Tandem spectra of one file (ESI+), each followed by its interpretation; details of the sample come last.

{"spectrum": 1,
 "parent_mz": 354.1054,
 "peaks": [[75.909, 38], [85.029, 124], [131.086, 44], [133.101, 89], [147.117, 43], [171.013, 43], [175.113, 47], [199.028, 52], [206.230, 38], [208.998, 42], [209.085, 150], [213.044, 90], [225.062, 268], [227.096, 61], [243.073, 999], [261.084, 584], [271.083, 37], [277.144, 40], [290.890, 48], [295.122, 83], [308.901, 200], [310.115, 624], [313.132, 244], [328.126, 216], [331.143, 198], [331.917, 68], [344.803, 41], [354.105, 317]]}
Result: Neutral losses: CO2 to 310.115, C5H7NO3 to 225.062. Low-mass fragments fit 133.101 C10H13+, 85.029 C4H5O2+. Collision energy 25.

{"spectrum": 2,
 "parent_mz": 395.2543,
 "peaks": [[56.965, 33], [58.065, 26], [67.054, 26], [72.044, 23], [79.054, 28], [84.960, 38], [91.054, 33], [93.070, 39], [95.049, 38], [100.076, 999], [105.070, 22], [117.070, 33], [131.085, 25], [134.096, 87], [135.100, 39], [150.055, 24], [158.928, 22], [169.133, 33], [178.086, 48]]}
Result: Ion C21H35N2O5+, likely [M+H]+ of C21H34N2O5; structure open. A better scan would help confirm this. Estimated probability 0.75. Collision energy 60.
Peak formulas, by exact mass: 178.086 C10H12NO2+; 134.096 C9H12N+; 100.076 C5H10NO+

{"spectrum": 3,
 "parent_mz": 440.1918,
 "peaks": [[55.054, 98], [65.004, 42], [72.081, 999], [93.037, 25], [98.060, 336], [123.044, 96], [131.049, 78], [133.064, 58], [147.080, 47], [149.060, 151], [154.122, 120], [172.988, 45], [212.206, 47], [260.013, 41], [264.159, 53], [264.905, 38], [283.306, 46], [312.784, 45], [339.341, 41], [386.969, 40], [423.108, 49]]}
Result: Ion C21H30NO9+, likely [M+H]+ of C21H29NO9; structure open. Estimated probability 0.90. Collision energy 60.
Ranked candidates for C21H29NO9 [M+H]+: O=C(O)C1OC(Oc2cc(CCCCC(=O)N3CCCC3)ccc2O)C(O)C(O)C1O (in silico) 0.07; O=C(O)C1OC(Oc2ccc(CCCCC(=O)N3CCCC3)cc2O)C(O)C(O)C1O (in silico) 0.07; not listed 0.86
Peak formulas, by exact mass: 264.159 C15H22NO3+ (loss of C6H8O6); 154.122 C9H16NO+; 149.060 C9H9O2+; 147.080 C10H11O+; 133.064 C9H9O+; 131.049 C9H7O+; 123.044 C7H7O2+; 98.060 C5H8NO+; 72.081 C4H10N+; 55.054 C4H7+

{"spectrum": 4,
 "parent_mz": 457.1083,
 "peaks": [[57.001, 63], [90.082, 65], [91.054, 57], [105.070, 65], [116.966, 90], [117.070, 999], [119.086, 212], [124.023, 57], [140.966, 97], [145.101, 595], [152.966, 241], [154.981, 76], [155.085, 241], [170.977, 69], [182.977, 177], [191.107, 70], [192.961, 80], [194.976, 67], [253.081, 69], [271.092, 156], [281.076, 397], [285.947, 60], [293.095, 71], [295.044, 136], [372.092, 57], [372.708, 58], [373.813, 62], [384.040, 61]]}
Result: Neutral losses: C6H8O6 to 281.076. Low-mass fragments fit 145.101 C11H13+, 119.086 C9H11+, 117.070 C9H9+, 105.070 C8H9+, 91.054 C7H7+. Collision energy 60.

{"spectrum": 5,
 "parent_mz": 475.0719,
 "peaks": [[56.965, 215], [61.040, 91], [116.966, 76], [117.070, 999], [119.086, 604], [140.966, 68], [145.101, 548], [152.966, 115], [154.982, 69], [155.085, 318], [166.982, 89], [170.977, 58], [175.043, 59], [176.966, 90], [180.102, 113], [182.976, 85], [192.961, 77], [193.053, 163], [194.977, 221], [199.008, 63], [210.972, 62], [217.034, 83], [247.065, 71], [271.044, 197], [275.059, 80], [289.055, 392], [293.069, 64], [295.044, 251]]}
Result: Low-mass fragments fit 155.085 C12H11+, 145.101 C11H13+, 119.086 C9H11+, 117.070 C9H9+. Collision energy 60.

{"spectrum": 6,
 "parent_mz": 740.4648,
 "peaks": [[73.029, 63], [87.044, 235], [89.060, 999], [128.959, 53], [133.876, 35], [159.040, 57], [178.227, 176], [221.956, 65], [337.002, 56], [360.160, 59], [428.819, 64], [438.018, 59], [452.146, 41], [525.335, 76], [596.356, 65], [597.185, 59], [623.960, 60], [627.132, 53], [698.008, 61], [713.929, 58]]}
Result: Likely HO-PEG16-OH, OCCOCCOCCOCCOCCOCCOCCOCCOCCOCCOCCOCCOCCOCCOCCOCCO (C32H66O17, [M+NH4]+). Estimated probability 0.83. Collision energy 60.
Ranked candidates for C32H66O17 [M+NH4]+: HO-PEG16-OH, OCCOCCOCCOCCOCCOCCOCCOCCOCCOCCOCCOCCOCCOCCOCCOCCO 0.83; not listed 0.17
Peak formulas, by exact mass: 360.160 C23H22NO3+; 89.060 C4H9O2+ (piece *CCOCCO); 87.044 C4H7O2+; 73.029 C3H5O2+

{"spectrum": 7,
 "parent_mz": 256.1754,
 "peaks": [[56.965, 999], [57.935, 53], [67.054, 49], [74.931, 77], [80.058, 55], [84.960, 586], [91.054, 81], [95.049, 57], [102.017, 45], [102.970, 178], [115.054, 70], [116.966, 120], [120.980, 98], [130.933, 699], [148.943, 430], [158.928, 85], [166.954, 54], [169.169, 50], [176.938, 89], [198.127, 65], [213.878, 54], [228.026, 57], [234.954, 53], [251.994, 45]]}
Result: Unassigned. Collision energy 80.

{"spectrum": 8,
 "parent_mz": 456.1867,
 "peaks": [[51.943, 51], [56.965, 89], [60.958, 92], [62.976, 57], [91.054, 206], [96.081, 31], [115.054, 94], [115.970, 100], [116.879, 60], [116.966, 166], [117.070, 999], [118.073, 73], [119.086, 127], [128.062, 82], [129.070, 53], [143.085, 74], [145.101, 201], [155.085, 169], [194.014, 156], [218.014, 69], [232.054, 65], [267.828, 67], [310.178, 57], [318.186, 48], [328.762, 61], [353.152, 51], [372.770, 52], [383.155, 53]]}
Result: Low-mass fragments fit 155.085 C12H11+, 145.101 C11H13+, 143.085 C11H11+, 129.070 C10H9+, 119.086 C9H11+, 117.070 C9H9+, 115.054 C9H7+, 91.054 C7H7+. Collision energy 80.

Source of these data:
Source given for the study: Homo sapiens
Study: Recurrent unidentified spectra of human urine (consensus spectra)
